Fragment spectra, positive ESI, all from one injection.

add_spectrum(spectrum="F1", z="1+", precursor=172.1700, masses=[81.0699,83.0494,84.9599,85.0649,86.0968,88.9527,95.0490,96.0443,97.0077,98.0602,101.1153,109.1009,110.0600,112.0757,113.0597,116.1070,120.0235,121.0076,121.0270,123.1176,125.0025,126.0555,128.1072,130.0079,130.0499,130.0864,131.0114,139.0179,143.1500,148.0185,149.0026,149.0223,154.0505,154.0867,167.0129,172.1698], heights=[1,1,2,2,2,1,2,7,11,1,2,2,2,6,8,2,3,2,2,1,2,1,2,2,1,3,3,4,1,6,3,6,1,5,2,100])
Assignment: Mass differences fit C4H8 to 116.1070. By mass alone: 128.1072 C7H14NO+, 116.1070 C6H14NO+, 86.0968 C5H12N+, 85.0649 C5H9O+. tR 44 s.

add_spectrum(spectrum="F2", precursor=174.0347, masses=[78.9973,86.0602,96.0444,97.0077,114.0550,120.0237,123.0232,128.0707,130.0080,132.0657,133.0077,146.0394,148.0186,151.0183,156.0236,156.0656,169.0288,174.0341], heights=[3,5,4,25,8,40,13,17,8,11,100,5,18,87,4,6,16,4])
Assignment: By mass alone: 114.0550 C5H8NO2+. tR 52 s.

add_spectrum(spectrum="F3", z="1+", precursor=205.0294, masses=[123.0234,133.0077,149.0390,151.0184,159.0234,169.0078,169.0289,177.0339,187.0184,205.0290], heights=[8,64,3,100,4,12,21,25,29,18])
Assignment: Mass differences fit H2O to 187.0184, CO to 177.0339, 2 H2O to 169.0078. tR 52 s.

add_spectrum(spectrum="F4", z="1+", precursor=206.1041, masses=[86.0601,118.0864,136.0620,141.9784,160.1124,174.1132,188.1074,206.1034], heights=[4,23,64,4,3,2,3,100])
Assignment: By mass alone: 136.0620 C5H6N5+, 118.0864 C5H12NO2+, 86.0601 C4H8NO+. Commonly read as 136.0620 (protonated adenine), though other structures fit. tR 69 s.

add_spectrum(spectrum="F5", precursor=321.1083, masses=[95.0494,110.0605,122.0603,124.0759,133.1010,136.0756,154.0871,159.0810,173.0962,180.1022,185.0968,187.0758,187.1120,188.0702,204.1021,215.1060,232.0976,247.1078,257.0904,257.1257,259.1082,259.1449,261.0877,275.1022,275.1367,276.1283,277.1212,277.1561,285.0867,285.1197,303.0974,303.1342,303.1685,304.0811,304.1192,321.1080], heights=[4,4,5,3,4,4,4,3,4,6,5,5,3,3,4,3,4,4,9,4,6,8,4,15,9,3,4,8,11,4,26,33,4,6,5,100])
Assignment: Mass differences fit NH3 to 304.0811, H2O to 303.0974, 2 H2O to 285.0867, CH2O2 to 275.1022. Ion C15H17N2O6+, likely [M+H]+ of C15H16N2O6; structure open. (p = 0.77). tR 128 s.
Ranked candidates for C15H16N2O6 [M+H]+: COc1c2n(cc(C(=O)O)c1=O)CC1OC3CCC(C3)N1C2=O: 14% | none of these: 86%

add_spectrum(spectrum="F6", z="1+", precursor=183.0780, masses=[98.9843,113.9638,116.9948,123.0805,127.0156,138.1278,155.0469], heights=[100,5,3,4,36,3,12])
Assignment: Mass differences fit C2H4 to 155.0469, C4H8 to 127.0156. Best structure, with high confidence: Triethyl phosphate, CCOP(=O)(OCC)OCC (C6H15O4P, [M+H]+). This scan alone may not settle the call. (p = 0.91). tR 329 s.
Ranked candidates for C6H15O4P [M+H]+: Triethyl phosphate, CCOP(=O)(OCC)OCC: 91% | none of these: 9%

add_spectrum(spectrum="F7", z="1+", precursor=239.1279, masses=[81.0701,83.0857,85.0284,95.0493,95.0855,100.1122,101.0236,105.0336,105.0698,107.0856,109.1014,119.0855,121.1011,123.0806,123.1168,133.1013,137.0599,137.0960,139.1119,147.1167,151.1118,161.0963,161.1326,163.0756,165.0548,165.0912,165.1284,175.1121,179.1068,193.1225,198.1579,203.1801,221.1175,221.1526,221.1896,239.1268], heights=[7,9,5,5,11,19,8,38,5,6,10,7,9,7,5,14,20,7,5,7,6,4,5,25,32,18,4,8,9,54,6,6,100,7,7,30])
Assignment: Mass differences fit H2O to 221.1175, CH2O2 to 193.1225. The ion is C13H19O4+. This scan alone may not settle the call. (p = 0.96). tR 577 s.

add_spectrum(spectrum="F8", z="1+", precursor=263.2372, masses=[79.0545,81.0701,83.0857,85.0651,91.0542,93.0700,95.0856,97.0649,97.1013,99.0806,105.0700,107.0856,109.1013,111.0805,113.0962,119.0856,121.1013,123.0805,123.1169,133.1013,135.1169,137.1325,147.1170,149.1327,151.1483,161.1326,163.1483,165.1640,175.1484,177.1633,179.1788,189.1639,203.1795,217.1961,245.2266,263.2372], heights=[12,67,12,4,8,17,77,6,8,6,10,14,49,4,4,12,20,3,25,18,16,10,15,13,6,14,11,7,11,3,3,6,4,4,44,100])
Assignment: Mass differences fit H2O to 245.2266. Tentatively the lipid FA 18:2 (C18H32O2, [M+H-H2O]+). (p = 0.68). tR 637 s.

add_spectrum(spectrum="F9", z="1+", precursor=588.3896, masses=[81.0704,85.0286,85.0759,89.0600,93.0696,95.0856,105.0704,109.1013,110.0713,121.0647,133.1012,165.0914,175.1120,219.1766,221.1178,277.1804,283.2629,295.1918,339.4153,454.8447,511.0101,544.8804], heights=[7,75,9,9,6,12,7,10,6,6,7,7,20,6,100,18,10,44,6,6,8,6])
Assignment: By mass alone: 165.0914 C10H13O2+, 109.1013 C8H13+, 105.0704 C8H9+, 95.0856 C7H11+, 89.0600 C4H9O2+, 85.0759 C4H9N2+, 85.0286 C4H5O2+, 81.0704 C6H9+. tR 668 s.

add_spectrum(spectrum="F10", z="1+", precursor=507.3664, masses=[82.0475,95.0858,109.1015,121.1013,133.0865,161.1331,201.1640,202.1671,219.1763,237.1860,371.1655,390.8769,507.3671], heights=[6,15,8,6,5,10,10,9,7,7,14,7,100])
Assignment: Ion formula probably C28H52NaO6+. Another ion of the same compound would help confirm this. (p = 0.70). tR 701 s.

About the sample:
Source given for the study: environmental samples
Acquired on: Q Exactive
Preparation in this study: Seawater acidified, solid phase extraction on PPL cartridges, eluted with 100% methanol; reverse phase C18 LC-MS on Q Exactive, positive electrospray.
Extract: solid phase extraction (PPL), methanol
Material: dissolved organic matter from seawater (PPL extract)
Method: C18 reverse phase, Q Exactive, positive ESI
Project: Lab ETNP 2017 and 2018
